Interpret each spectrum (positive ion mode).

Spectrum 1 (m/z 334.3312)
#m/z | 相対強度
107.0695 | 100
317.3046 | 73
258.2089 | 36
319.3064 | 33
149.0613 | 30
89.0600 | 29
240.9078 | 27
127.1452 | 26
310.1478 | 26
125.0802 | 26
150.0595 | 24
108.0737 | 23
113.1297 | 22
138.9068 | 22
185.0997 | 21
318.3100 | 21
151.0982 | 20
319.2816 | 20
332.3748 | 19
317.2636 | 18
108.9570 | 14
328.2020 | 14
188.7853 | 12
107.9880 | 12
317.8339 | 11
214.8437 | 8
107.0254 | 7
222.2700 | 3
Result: Tentative composition C19H44NO3+. A better scan would help confirm this. Some main peaks are unassigned, so the spectrum may be mixed. Elutes at 480 s.

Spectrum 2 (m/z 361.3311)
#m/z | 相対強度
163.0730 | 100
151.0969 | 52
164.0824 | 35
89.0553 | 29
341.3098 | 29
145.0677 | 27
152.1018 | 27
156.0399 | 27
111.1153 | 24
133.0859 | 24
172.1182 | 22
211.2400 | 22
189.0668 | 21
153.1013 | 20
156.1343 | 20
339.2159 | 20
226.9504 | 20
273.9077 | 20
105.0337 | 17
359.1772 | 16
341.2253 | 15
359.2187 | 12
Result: Tentative composition C21H45O4+. A better scan would help confirm this. Some main peaks are unassigned, so the spectrum may be mixed. Elutes at 480 s.

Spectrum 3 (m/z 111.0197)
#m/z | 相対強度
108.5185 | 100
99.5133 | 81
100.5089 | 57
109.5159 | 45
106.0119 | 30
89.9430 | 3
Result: Tentative composition C2H8O3P+. A better scan would help confirm this. Some main peaks are unassigned, so the spectrum may be mixed. Elutes at 480 s.

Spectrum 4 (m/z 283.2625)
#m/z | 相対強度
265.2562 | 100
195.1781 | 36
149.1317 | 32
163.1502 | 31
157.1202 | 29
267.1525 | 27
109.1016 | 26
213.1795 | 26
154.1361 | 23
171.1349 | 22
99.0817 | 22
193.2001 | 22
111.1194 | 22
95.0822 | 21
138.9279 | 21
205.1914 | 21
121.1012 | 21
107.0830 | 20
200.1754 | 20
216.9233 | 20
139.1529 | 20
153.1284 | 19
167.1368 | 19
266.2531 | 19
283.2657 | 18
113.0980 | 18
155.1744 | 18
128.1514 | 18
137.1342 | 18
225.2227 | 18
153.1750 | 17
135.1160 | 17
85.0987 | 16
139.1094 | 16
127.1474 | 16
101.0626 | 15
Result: Ion formula C18H35O2+; adduct and structure open. Some main peaks are unassigned, so the spectrum may be mixed. Elutes at 481 s.

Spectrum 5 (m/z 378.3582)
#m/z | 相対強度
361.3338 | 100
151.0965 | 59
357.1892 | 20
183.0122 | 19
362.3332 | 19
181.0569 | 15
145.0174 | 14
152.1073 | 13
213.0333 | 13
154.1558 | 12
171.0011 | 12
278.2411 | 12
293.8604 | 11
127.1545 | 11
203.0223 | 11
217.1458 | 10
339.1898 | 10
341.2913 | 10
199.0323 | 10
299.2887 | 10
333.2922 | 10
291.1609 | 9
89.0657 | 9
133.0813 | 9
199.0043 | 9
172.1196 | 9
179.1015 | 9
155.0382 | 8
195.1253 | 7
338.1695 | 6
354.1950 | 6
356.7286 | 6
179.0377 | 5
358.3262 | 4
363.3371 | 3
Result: Tentative composition C21H48NO4+. A better scan would help confirm this. Some main peaks are unassigned, so the spectrum may be mixed. Elutes at 481 s.

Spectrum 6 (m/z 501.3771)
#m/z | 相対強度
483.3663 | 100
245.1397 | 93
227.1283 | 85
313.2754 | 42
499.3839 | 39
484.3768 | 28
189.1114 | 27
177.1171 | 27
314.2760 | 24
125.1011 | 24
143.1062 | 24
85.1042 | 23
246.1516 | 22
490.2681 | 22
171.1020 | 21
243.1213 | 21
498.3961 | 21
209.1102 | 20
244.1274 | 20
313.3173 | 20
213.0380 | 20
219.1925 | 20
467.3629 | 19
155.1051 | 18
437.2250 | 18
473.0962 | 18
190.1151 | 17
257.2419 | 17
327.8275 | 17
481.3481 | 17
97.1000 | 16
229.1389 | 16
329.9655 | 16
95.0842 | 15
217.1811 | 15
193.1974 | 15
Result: Ion formula C28H53O7+; adduct and structure open. This ion alone may not settle the call. Elutes at 482 s.

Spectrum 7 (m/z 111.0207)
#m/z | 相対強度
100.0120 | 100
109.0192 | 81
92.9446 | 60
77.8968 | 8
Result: Tentative composition C2H8O3P+. Some main peaks are unassigned, so the spectrum may be mixed. Elutes at 482 s.

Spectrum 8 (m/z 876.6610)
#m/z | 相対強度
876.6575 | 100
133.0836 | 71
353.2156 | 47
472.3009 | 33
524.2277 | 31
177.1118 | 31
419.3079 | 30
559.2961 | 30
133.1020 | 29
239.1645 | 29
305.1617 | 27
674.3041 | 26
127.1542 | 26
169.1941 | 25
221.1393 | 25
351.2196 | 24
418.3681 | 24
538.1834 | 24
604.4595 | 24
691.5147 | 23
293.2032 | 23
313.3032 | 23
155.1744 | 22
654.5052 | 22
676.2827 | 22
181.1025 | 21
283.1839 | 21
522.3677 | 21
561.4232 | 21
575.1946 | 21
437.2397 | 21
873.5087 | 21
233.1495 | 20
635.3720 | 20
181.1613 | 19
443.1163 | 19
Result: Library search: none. No confident formula. Low-mass fragments fit 169.1941 C12H25+, 133.1020 C10H13+. Elutes at 483 s.

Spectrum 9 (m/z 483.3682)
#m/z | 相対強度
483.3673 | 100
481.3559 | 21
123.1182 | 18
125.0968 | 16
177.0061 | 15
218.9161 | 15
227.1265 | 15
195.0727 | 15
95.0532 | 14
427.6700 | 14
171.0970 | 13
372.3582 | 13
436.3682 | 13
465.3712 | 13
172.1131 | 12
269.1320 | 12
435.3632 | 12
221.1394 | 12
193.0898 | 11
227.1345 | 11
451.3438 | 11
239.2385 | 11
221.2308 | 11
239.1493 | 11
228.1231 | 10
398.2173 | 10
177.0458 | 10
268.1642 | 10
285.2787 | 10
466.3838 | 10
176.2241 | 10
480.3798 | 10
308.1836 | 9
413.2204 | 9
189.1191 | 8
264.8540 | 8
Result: Tentative composition C28H51O6+. Possibly formed in the source. Elutes at 483 s.

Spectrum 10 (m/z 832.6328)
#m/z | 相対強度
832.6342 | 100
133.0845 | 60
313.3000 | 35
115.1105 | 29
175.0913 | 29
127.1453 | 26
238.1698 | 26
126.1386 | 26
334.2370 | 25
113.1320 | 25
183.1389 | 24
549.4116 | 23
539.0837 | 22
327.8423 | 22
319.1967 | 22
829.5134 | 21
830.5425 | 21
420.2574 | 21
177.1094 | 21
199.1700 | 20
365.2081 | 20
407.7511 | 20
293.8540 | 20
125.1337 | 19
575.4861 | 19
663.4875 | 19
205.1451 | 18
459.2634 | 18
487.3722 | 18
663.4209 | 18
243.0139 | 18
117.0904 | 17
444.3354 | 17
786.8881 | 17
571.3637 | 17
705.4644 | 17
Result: Tentative composition C42H90NO14+. The call may need more than this one scan. Elutes at 485 s.

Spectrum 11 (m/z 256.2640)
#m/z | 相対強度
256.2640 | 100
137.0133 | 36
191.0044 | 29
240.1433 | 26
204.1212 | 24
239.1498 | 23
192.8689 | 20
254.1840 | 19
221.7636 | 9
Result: Tentative composition C16H34NO+. A better scan would help confirm this. Some main peaks are unassigned, so the spectrum may be mixed. Elutes at 488 s.

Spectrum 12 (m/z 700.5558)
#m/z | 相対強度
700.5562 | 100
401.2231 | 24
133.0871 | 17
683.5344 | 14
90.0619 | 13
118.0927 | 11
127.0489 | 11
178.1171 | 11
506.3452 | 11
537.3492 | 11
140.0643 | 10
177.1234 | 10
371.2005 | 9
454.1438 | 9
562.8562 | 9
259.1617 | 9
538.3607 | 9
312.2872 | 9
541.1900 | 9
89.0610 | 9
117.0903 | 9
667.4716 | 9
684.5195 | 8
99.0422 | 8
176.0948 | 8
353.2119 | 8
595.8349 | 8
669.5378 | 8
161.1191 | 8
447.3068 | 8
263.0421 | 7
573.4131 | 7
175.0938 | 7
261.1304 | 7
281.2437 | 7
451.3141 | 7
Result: Tentative composition C36H78NO11+. A better scan would help confirm this. Elutes at 490 s.

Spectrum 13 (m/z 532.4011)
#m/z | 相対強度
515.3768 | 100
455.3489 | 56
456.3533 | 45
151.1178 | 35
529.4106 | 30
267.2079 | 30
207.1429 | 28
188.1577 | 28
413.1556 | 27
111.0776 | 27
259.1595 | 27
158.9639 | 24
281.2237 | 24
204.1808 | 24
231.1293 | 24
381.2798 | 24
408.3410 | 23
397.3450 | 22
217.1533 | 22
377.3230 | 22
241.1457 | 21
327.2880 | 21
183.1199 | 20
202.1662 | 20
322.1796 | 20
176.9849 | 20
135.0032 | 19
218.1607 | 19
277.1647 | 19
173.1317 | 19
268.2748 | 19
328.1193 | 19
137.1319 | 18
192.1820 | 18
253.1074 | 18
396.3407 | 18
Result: Tentative composition C32H54NO5+. A better scan would help confirm this. Some main peaks are unassigned, so the spectrum may be mixed. Elutes at 491 s.

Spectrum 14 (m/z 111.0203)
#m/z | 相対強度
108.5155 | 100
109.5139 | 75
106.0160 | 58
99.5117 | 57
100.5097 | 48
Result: Tentative composition C2H8O3P+. A better scan would help confirm this. Some main peaks are unassigned, so the spectrum may be mixed. Elutes at 492 s.

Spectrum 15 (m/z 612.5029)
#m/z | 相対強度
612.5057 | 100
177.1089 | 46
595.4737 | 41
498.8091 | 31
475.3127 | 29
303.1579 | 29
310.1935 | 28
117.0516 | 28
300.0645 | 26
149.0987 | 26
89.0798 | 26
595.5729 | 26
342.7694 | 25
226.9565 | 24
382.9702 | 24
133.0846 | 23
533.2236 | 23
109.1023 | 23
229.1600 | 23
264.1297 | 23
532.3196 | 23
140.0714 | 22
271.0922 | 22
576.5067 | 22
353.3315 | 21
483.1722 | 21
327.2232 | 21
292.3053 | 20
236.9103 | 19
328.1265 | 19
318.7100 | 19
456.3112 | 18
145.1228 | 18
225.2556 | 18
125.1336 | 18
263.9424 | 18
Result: Tentative composition C32H70NO9+. A better scan would help confirm this. Elutes at 495 s.

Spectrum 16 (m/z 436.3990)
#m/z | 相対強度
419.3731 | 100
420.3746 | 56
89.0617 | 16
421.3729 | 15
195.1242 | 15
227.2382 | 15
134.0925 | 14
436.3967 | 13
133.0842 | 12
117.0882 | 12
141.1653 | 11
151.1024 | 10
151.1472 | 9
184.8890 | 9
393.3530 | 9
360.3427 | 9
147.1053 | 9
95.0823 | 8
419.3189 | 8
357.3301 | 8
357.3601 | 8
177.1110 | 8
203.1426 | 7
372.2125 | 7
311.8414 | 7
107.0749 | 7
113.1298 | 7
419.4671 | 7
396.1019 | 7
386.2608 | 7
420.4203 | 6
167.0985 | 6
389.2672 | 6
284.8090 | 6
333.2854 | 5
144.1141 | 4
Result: Tentative composition C24H54NO5+. A better scan would help confirm this. Confidence 0.73. Elutes at 496 s.
Annotated peaks: 436.3967 precursor | 419.3731 C24H51O5+ loss of NH3 | 227.2382 C15H31O+ | 195.1242 C8H19O5+ | 151.1472 C11H19+
Possible structures for C24H50O5 [M+NH4]+ (probability): 27% 2-[2-[2-(2-hexadecoxyethoxy)ethoxy]ethoxy]ethanol, CCCCCCCCCCCCCCCCOCCOCCOCCOCCO | 73% other

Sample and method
Source: Homo sapiens
Acquired on: maXis
This injection: clinical group: healthy; treatment: personal products resumed; material: skin swab, Foot; method: C18 positive ESI, maXis Q-TOF; time: week 9
Dataset: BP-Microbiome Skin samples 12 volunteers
